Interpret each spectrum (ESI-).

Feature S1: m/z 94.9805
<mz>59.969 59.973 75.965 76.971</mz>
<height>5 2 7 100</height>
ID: Ion formula probably CH3O3S-. Another ion of the same compound would help confirm this. Retention 204 s. Energy setting: 30.
Assigned peaks: 76.971 CHO2S- loss of H2O

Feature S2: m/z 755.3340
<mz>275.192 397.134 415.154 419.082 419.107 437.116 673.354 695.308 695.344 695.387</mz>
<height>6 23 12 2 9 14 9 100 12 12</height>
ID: Candidate ion formulas, none certain: C44H52O9P- (score 0.11, explains 91%). Retention 205 s. Energy setting: 30.

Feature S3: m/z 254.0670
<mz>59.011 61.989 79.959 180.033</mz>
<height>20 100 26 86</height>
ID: Ion formula probably C11H12NO6-. Some main peaks are unassigned, so the spectrum may be mixed. The spectrum may be mixed. Retention 202 s. Energy setting: 30.

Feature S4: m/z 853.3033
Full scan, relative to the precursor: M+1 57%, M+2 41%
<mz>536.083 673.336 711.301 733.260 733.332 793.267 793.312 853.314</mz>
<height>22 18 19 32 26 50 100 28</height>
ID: Ion formula probably C38H54NaO20-. Another ion of the same compound would help confirm this. Retention 207 s. Energy setting: 30.

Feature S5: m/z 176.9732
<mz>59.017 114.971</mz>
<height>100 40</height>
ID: Reads as inorganic or metal-containing ion. This scan alone may not settle the call. Retention 202 s. Energy setting: 30.

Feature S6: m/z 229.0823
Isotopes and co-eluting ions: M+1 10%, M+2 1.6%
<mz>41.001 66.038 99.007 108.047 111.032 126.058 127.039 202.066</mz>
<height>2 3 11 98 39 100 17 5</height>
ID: Ion formula probably C9H13N2O5-. This scan alone may not settle the call. Some main peaks are unassigned, so the spectrum may be mixed. Retention 207 s. Energy setting: 30.

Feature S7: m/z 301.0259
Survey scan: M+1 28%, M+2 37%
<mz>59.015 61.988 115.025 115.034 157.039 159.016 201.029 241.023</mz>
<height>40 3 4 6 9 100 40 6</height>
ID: Fragments with one fitting formula: 59.015 C2H3O2-. Retention 199 s. Energy setting: 30.

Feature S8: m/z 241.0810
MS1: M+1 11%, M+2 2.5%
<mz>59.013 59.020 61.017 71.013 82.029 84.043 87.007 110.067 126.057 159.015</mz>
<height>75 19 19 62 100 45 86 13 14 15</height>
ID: Candidate ion formulas, none certain: C10H13N2O5- (score 0.37, explains 70%). Losses from the precursor: C6H12O6 to 61.017. Fragments with one fitting formula: 87.007 C3H3O3-, 71.013 C3H3O2-, 59.013 C2H3O2-. Retention 210 s. Energy setting: 30.

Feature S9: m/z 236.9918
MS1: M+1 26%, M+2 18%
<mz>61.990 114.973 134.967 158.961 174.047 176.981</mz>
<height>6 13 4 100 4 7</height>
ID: Reads as inorganic or metal-containing ion. Retention 195 s. Energy setting: 30.

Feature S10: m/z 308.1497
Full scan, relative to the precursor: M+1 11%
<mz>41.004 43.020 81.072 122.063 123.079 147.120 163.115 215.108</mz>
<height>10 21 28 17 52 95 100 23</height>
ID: Fragments with one fitting formula: 81.072 C6H9-, 43.020 C2H3O-, 41.004 C2HO-. Retention 197 s. Energy setting: 30.

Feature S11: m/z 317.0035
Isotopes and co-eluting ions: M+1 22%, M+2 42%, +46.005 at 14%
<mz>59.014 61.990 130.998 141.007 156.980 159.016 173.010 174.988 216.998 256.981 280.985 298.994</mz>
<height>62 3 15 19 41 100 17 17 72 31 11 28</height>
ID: Losses from the precursor: H2O to 298.994, C2H4O2 to 256.981. Fragments with one fitting formula: 59.014 C2H3O2-. Retention 203 s. Energy setting: 30.

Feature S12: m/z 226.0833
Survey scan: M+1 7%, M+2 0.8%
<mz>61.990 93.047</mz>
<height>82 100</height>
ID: Composition C9H12N3O4-; not identified further. This scan alone may not settle the call. Retention 197 s. Energy setting: 30.

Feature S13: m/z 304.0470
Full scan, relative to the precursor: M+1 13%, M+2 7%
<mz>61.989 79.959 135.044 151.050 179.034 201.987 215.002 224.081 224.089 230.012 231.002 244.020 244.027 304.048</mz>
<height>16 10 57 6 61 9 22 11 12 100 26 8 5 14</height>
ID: Losses from the precursor: SO3 to 224.089, HPO3 to 224.081. Retention 210 s. Energy setting: 30.

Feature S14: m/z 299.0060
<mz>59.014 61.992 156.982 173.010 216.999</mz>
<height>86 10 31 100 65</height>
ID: Candidate ion formulas, none certain: C11H8ClN2O6- (score 0.12, explains 100%). Fragments with one fitting formula: 59.014 C2H3O2-. Retention 199 s. Energy setting: 30.

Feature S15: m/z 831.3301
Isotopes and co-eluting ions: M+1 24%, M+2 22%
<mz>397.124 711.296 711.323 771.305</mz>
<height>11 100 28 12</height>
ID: Ion formula probably C38H55O20-. This scan alone may not settle the call. Some main peaks are unassigned, so the spectrum may be mixed. Retention 206 s. Energy setting: 30.

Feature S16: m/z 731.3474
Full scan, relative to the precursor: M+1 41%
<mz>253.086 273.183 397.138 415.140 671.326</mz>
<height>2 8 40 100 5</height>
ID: Ion formula probably C35H55O16-. Some main peaks are unassigned, so the spectrum may be mixed. Retention 209 s. Energy setting: 30.

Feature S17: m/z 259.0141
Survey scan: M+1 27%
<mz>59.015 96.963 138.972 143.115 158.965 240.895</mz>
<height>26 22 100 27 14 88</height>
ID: Losses from the precursor: C6H10O5 to 96.963. Fragments with one fitting formula: 59.015 C2H3O2-. Retention 205 s. Energy setting: 30.

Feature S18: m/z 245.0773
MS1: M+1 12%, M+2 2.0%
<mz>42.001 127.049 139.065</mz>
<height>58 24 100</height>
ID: Ion C9H13N2O6-, likely [M-H]- of C9H14N2O6; structure open. This scan alone may not settle the call. Retention 205 s. Energy setting: 30.
Possible structures for C9H14N2O6 [M-H]- (probability): CCOC(=O)C(=O)NC(CCC(N)=O)C(=O)O (in silico), p=15%; none of these, p=85%

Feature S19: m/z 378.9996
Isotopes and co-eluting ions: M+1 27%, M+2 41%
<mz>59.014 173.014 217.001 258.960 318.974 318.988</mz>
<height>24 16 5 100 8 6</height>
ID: Reads as inorganic or metal-containing ion. Retention 202 s. Energy setting: 30.

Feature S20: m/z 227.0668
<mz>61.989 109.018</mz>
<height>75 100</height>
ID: Composition C9H11N2O5-; not identified further. Another ion of the same compound would help confirm this. The spectrum may be mixed. Retention 203 s. Energy setting: 30.

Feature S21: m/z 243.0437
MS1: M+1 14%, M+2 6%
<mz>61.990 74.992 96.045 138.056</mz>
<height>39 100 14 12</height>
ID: Ion formula probably C9H11N2O4S-. Retention 209 s. Energy setting: 30.
Assigned peaks: 74.992 C2H3OS-; 96.045 C5H6NO-; 138.056 C7H8NO2-

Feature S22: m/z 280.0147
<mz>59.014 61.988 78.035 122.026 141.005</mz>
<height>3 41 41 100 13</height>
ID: Candidate ion formulas, none certain: C10H12Cl2NO4- (score 0.47, explains 100%); C9H12ClNO5P- (score 0.09, explains 100%). Retention 204 s. Energy setting: 30.

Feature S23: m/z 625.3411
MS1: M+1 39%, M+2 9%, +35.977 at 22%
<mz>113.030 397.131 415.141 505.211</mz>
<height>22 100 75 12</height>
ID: Ion formula probably C29H53O14-. This scan alone may not settle the call. Retention 209 s. Energy setting: 30.
Assigned peaks: 397.131 C15H25O12-; 415.141 C15H27O13-

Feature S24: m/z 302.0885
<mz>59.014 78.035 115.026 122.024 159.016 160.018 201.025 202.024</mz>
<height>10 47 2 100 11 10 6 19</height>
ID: Ion formula probably C12H16NO8-. The spectrum may be mixed. Retention 205 s. Energy setting: 30.
Assigned peaks: 59.014 C2H3O2-; 78.035 C5H4N-; 122.024 C6H4NO2-; 159.016 C2H7O8-
Possible structures for C12H17NO8 [M-H]- (probability): O=C(OC(O)C(O)C(O)C(O)C(O)CO)c1cccnc1, p=43%; none of these, p=57%

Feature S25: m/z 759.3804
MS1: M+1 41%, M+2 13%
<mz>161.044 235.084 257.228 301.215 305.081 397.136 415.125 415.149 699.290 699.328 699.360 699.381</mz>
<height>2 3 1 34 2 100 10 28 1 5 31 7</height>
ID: Candidate ion formulas, none certain: C37H59O16- (score 0.74, explains 93%). The first would be C37H60O16 as [M-H]-. Under C37H59O16-: main product ions: 699.360 C35H55O14-, 699.328 C34H51O15-, 415.149 C33H19-, 415.125 C18H23O11-, 397.136 C15H25O12-, 301.215 C20H29O2-. Losses from the precursor: C2H4O2 to 699.360. Retention 207 s. Energy setting: 30.

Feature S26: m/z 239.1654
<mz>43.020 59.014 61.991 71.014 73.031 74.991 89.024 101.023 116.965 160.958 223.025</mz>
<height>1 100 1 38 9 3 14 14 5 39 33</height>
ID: Ion formula probably C14H23O3-. The spectrum may be mixed. Retention 201 s. Energy setting: 30.
Assigned peaks: 59.014 C2H3O2-; 71.014 C3H3O2-; 73.031 C3H5O2-; 89.024 C3H5O3-; 101.023 C4H5O3-

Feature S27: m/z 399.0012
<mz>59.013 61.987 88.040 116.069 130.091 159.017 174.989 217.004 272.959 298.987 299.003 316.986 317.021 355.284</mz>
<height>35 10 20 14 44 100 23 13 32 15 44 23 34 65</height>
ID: Fragments with one fitting formula: 88.040 C3H6NO2-, 59.013 C2H3O2-. The spectrum may be mixed. Retention 198 s. Energy setting: 30.

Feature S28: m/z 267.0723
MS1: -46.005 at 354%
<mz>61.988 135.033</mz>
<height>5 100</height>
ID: Composition C10H11N4O5-; not identified further. Retention 207 s. Energy setting: 30.

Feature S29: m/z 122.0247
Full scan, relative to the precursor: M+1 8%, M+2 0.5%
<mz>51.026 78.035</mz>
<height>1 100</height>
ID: [M-H]- of C6H5NO2; best candidate, uncertain: nicotinic acid, O=C(O)c1cccnc1. Retention 204 s. Energy setting: 30.
Assigned peaks: 78.035 C5H4N- loss of CO2
Possible structures for C6H5NO2 [M-H]- (probability): nicotinic acid, O=C(O)c1cccnc1, p=52%; Isonicotinic acid, O=C(O)c1ccncc1, p=16%; 5-cyanopent-2-ynoic acid, N#CCCC#CC(=O)O, p=5%; none of these, p=27%

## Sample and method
Source given for the study: Galaxea fascicularis, Clavularia inflata
MS platform: ABI Sciex 6600 TripleTOF
This injection: material: whole coral holobiont; method: HILIC, negative mode; time: 72 h; treatment: control (27 °C); chromatography: HILIC; ACQUITY UPLC BEH Amide (100 x 2.1mm,1.7um)
Study: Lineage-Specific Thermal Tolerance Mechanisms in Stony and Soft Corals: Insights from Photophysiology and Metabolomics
